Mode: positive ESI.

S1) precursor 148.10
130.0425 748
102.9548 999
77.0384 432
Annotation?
Likely inorganic or metal-containing ion. This scan alone may not settle the call. Elutes at 5.8 min.

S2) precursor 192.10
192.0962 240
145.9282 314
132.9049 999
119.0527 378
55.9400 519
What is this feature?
Likely inorganic or metal-containing ion. This scan alone may not settle the call. Elutes at 5.8 min.

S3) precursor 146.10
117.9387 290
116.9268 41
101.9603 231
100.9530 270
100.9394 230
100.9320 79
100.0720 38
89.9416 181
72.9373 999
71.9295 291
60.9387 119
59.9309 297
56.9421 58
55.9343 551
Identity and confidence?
Likely inorganic or metal-containing ion. Elutes at 5.8 min.

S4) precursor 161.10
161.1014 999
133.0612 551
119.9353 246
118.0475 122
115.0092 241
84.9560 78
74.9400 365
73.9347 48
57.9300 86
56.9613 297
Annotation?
Likely inorganic or metal-containing ion. This scan alone may not settle the call. Elutes at 5.8 min.

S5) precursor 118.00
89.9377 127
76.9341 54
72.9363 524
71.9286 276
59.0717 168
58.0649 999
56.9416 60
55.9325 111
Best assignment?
Likely inorganic or metal-containing ion. Elutes at 5.9 min.

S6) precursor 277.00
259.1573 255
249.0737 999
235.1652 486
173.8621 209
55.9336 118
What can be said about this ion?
Likely inorganic or metal-containing ion. This scan alone may not settle the call. Elutes at 5.9 min.

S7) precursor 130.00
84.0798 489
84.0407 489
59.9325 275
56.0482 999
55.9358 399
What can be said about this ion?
Likely inorganic or metal-containing ion. This scan alone may not settle the call. Elutes at 5.9 min.

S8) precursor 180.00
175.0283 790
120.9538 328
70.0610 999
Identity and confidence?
Likely inorganic or metal-containing ion. This scan alone may not settle the call. Elutes at 5.9 min.

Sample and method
Sample origin: Mus musculus
MS platform: ABI Sciex 5600 TripleTOF
Study design: Mouse serum tryptophan metabolites were measured to test whether their levels depend on AHR and CYP1A1 expression. Serum from wild type, Ahr heterozygous and Ahr knockout mice on chow was compared, and wild type mice with or without PCB126 exposure were also compared.
Sample: genotype: Ahr knockout (Ahr-/-); treatment: none (chow diet); material: serum; chromatography: Reversed phase; ACQUITY UPLC BEH C18 (100 x 2.1mm,1.7um)
Data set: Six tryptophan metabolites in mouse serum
